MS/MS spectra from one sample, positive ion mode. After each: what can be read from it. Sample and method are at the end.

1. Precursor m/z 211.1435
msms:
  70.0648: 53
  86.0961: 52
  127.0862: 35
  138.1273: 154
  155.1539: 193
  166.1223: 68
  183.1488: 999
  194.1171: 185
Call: Likely formula C11H18N2O2 ([M+H]+, ion C11H19N2O2+). Class: Carboxylic acids and derivatives. Eluted at 28.0 min.
Fragment ions: 70.0648 = C4H8N+; 86.0961 = C5H12N+; 138.1273 = C9H16N+ (loss of C2H3NO2); 155.1539 = C9H19N2+ (loss of C2O2); 166.1223 = C10H16NO+ (loss of CH3NO); 183.1488 = C10H19N2O+ (loss of CO); 194.1171 = C11H16NO2+ (loss of NH3)

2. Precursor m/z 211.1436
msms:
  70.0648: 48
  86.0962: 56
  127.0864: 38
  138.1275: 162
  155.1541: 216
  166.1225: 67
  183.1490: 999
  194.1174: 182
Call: Likely formula C11H18N2O2 ([M+H]+, ion C11H19N2O2+). Class: Carboxylic acids and derivatives. Eluted at 27.9 min.
Fragment ions: 70.0648 = C4H8N+; 86.0962 = C5H12N+; 138.1275 = C9H16N+ (loss of C2H3NO2); 155.1541 = C9H19N2+ (loss of C2O2); 166.1225 = C10H16NO+ (loss of CH3NO); 183.1490 = C10H19N2O+ (loss of CO); 194.1174 = C11H16NO2+ (loss of NH3)

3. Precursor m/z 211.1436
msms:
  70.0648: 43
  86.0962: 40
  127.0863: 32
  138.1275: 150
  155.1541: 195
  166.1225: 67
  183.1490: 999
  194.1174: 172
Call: Likely formula C11H18N2O2 ([M+H]+, ion C11H19N2O2+). Class: Carboxylic acids and derivatives. Eluted at 28.3 min.
Fragment ions: 70.0648 = C4H8N+; 138.1275 = C9H16N+ (loss of C2H3NO2); 155.1541 = C9H19N2+ (loss of C2O2); 166.1225 = C10H16NO+ (loss of CH3NO); 183.1490 = C10H19N2O+ (loss of CO); 194.1174 = C11H16NO2+ (loss of NH3)

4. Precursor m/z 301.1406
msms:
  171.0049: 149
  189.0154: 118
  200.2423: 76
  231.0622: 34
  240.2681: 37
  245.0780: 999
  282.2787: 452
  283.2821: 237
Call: Tentative composition C16H22NaO4+. Eluted at 28.4 min.
Fragment ions: 189.0154 = C8H6NaO4+; 245.0780 = C12H14NaO4+ (loss of C4H8)
Ranked candidates for C16H22O4 [M+Na]+: Dibutyl phthalate, CCCCOC(=O)c1ccccc1C(=O)OCCCC, p=0.30; Diisobutyl phthalate, CC(C)COC(=O)c1ccccc1C(=O)OCC(C)C, p=0.05; Di-tert-butyl phthalate, CC(C)(C)OC(=O)c1ccccc1C(=O)OC(C)(C)C, p=0.04; Butyl isobutyl phthalate, CCCCOC(=O)c1ccccc1C(=O)OCC(C)C, p=0.03; not listed, p=0.58

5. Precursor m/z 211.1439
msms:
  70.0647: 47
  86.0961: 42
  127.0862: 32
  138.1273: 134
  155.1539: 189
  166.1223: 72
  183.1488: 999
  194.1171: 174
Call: Likely formula C11H18N2O2 ([M+H]+, ion C11H19N2O2+). Class: Carboxylic acids and derivatives. Eluted at 28.5 min.
Fragment ions: 70.0647 = C4H8N+; 86.0961 = C5H12N+; 138.1273 = C9H16N+ (loss of C2H3NO2); 155.1539 = C9H19N2+ (loss of C2O2); 166.1223 = C10H16NO+ (loss of CH3NO); 183.1488 = C10H19N2O+ (loss of CO); 194.1171 = C11H16NO2+ (loss of NH3)

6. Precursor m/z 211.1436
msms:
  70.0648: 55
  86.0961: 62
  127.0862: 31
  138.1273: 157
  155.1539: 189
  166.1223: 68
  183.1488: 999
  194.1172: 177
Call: Likely formula C11H18N2O2 ([M+H]+, ion C11H19N2O2+). Class: Carboxylic acids and derivatives. Eluted at 27.8 min.
Fragment ions: 70.0648 = C4H8N+; 86.0961 = C5H12N+; 138.1273 = C9H16N+ (loss of C2H3NO2); 155.1539 = C9H19N2+ (loss of C2O2); 166.1223 = C10H16NO+ (loss of CH3NO); 183.1488 = C10H19N2O+ (loss of CO); 194.1172 = C11H16NO2+ (loss of NH3)

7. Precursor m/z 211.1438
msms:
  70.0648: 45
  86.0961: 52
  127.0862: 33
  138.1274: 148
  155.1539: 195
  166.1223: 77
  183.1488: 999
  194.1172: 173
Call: Likely formula C11H18N2O2 ([M+H]+, ion C11H19N2O2+). Class: Carboxylic acids and derivatives. Eluted at 28.4 min.
Fragment ions: 70.0648 = C4H8N+; 86.0961 = C5H12N+; 138.1274 = C9H16N+ (loss of C2H3NO2); 155.1539 = C9H19N2+ (loss of C2O2); 166.1223 = C10H16NO+ (loss of CH3NO); 183.1488 = C10H19N2O+ (loss of CO); 194.1172 = C11H16NO2+ (loss of NH3)

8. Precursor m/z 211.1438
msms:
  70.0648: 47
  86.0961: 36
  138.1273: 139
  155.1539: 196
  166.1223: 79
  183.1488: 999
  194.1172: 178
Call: Likely formula C11H18N2O2 ([M+H]+, ion C11H19N2O2+). Class: Carboxylic acids and derivatives. Eluted at 28.1 min.
Fragment ions: 70.0648 = C4H8N+; 138.1273 = C9H16N+ (loss of C2H3NO2); 155.1539 = C9H19N2+ (loss of C2O2); 166.1223 = C10H16NO+ (loss of CH3NO); 183.1488 = C10H19N2O+ (loss of CO); 194.1172 = C11H16NO2+ (loss of NH3)

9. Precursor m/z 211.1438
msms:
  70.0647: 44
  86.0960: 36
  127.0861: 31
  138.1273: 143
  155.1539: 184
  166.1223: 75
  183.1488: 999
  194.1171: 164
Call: Likely formula C11H18N2O2 ([M+H]+, ion C11H19N2O2+). Class: Carboxylic acids and derivatives. Eluted at 29.1 min.
Fragment ions: 70.0647 = C4H8N+; 138.1273 = C9H16N+ (loss of C2H3NO2); 155.1539 = C9H19N2+ (loss of C2O2); 166.1223 = C10H16NO+ (loss of CH3NO); 183.1488 = C10H19N2O+ (loss of CO); 194.1171 = C11H16NO2+ (loss of NH3)

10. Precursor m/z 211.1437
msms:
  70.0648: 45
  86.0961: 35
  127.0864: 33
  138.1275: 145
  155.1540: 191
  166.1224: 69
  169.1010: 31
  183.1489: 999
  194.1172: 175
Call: Likely formula C11H18N2O2 ([M+H]+, ion C11H19N2O2+). Class: Carboxylic acids and derivatives. Eluted at 28.2 min.
Fragment ions: 70.0648 = C4H8N+; 138.1275 = C9H16N+ (loss of C2H3NO2); 155.1540 = C9H19N2+ (loss of C2O2); 166.1224 = C10H16NO+ (loss of CH3NO); 183.1489 = C10H19N2O+ (loss of CO); 194.1172 = C11H16NO2+ (loss of NH3)

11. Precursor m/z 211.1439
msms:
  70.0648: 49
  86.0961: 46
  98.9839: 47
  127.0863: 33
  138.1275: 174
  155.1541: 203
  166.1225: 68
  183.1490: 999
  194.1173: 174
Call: Likely formula C11H18N2O2 ([M+H]+, ion C11H19N2O2+). Class: Carboxylic acids and derivatives. Eluted at 28.8 min.
Fragment ions: 70.0648 = C4H8N+; 86.0961 = C5H12N+; 138.1275 = C9H16N+ (loss of C2H3NO2); 155.1541 = C9H19N2+ (loss of C2O2); 166.1225 = C10H16NO+ (loss of CH3NO); 183.1490 = C10H19N2O+ (loss of CO); 194.1173 = C11H16NO2+ (loss of NH3)

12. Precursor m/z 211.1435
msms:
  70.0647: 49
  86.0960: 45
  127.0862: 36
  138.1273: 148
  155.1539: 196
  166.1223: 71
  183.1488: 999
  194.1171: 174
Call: Likely formula C11H18N2O2 ([M+H]+, ion C11H19N2O2+). Class: Carboxylic acids and derivatives. Eluted at 28.4 min.
Fragment ions: 70.0647 = C4H8N+; 86.0960 = C5H12N+; 138.1273 = C9H16N+ (loss of C2H3NO2); 155.1539 = C9H19N2+ (loss of C2O2); 166.1223 = C10H16NO+ (loss of CH3NO); 183.1488 = C10H19N2O+ (loss of CO); 194.1171 = C11H16NO2+ (loss of NH3)

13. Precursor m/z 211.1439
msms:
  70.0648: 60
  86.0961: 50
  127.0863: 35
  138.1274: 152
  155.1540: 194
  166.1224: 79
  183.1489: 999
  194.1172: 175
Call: Likely formula C11H18N2O2 ([M+H]+, ion C11H19N2O2+). Class: Carboxylic acids and derivatives. Eluted at 28.7 min.
Fragment ions: 70.0648 = C4H8N+; 86.0961 = C5H12N+; 138.1274 = C9H16N+ (loss of C2H3NO2); 155.1540 = C9H19N2+ (loss of C2O2); 166.1224 = C10H16NO+ (loss of CH3NO); 183.1489 = C10H19N2O+ (loss of CO); 194.1172 = C11H16NO2+ (loss of NH3)

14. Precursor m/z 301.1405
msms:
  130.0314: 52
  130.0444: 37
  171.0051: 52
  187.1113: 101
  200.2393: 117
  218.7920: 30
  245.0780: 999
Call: Tentative composition C16H22NaO4+. Eluted at 29.0 min.
Fragment ions: 187.1113 = C13H15O+; 245.0780 = C12H14NaO4+ (loss of C4H8)

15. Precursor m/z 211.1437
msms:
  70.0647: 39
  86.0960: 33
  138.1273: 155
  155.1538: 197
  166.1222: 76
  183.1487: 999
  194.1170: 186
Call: Likely formula C11H18N2O2 ([M+H]+, ion C11H19N2O2+). Class: Carboxylic acids and derivatives. Eluted at 28.0 min.
Fragment ions: 138.1273 = C9H16N+ (loss of C2H3NO2); 155.1538 = C9H19N2+ (loss of C2O2); 166.1222 = C10H16NO+ (loss of CH3NO); 183.1487 = C10H19N2O+ (loss of CO); 194.1170 = C11H16NO2+ (loss of NH3)

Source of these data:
Species: Streptomyces tendae
Acquired on: LTQ Orbitrap XL
Study design: A Streptomyces tendae isolate with quorum sensing inhibitory activity was characterised by genome mining and LC-HRMS/MS of its crude ethyl acetate extract. The data are used for molecular networking and dereplication of metabolites such as cyclic dipeptides. There is no comparison design.
Sample metadata: extract: ethyl acetate; method: LTQ Orbitrap XL; material: culture supernatant extract; strain: VITAKN; medium: AM3 medium with 3% sea salt; genome: PRJNA600621
Title: Streptomyces tendae VITAKN with quorum sensing inhibitory activity
